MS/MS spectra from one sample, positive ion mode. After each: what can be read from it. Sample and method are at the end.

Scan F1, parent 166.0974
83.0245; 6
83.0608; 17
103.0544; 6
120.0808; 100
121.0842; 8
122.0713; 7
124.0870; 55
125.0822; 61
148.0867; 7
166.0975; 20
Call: Likely formula C8H11N3O ([M+H]+, ion C8H12N3O+). RT 5.1 min.

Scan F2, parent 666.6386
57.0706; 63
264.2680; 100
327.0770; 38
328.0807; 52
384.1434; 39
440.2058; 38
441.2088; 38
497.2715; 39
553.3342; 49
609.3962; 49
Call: Likely formula C42H83NO4 ([M+H]+, ion C42H84NO4+). Much of the strong signal is not assigned to this ion. RT 5.2 min.

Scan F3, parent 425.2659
57.0706; 22 <C4H9+>
71.0862; 13 <C5H11+>
81.0703; 11 <C6H9+>
85.1016; 10 <C6H13+>
95.0857; 10 <C7H11+>
113.0000; 71 <CH6O4P+>
169.0258; 100 <C4H10O5P+>
313.2729; 33 <C19H37O3+>
Call: Tentatively CCCCCCCCCCCCCCCC(=O)OCC(O)COP(=O)(O)OC or a related isomer (C20H41O7P, [M+H]+). Class: Glycerophospholipids. Confidence 0.68. RT 5.2 min.
Ranked candidates for C20H41O7P [M+H]+: CCCCCCCCCCCCCCCC(=O)OCC(O)COP(=O)(O)OC, p=0.68 | CCCCCCCCCCCCCCCC(=O)OC(CO)COP(=O)(O)OC (in silico), p=0.03 | other, p=0.29

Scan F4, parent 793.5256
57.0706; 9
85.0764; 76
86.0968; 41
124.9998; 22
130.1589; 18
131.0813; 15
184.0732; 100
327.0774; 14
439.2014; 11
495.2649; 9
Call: Fragments with one fitting formula: 131.0813 C5H11N2O2+, 130.1589 C8H20N+, 86.0968 C5H12N+, 85.0764 C4H9N2+, 57.0706 C4H9+. No confident formula. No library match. RT 5.1 min.

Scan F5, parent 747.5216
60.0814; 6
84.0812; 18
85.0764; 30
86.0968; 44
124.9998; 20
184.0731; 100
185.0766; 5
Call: Fragments with one fitting formula: 86.0968 C5H12N+, 85.0764 C4H9N2+, 84.0812 C5H10N+, 60.0814 C3H10N+. Possible markers: 84.0812 (lysine or pipecolate immonium). No confident formula. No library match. RT 5.1 min.

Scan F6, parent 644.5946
67.0548; 6 <C5H7+>
81.0703; 6 <C6H9+>
82.0655; 18 <C5H8N+>
252.2681; 5 <C17H34N+>
262.2520; 16
264.2679; 53
282.2789; 6 <C18H36NO+>
292.2993; 7
628.6050; 6
644.5934; 100 <C40H79NNaO3+ precursor>
Call: A weak lead: Cer 40:1;O2, C40H79NO3, [M+Na]+. Confidence 0.56. RT 5.2 min.

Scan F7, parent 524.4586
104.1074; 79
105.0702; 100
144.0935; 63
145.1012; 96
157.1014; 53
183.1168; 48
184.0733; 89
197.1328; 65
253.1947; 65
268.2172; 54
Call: Fragments with one fitting formula: 157.1014 C12H13+, 145.1012 C11H13+, 105.0702 C8H9+, 104.1074 C5H14NO+. Possible markers: 104.1074 (choline). No confident formula. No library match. RT 5.2 min.

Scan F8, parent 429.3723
57.0706; 21 <C4H9+>
81.0704; 16 <C6H9+>
85.0287; 18 <C4H5O2+>
95.0859; 16 <C7H11+>
113.0000; 52
149.0959; 15 <C10H13O+>
163.1117; 19 <C11H15O+>
165.0909; 100 <C10H13O2+>
169.0258; 74
429.3715; 52 <C29H49O2+ precursor>
Call: The ion is C29H49O2+. Class: Prenol lipids. A better scan would help confirm this. Confidence 0.96. RT 5.2 min.
Ranked candidates for C29H48O2 [M+H]+: Cc1c(C)c2c(c(C)c1O)CCC(C)(C=CCC(C)CCCC(C)CCCC(C)C)O2, p=0.23 | other, p=0.77

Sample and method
Organism or sample type: Mus musculus
Instrument: Q Exactive Plus
Sample: health: acute Chagas disease; material: oesophagus; treatment: infected, carnitine; time: 17 days after infection; method: C8 column, positive mode, Q Exactive Plus; strain: C3H/HeJ
Data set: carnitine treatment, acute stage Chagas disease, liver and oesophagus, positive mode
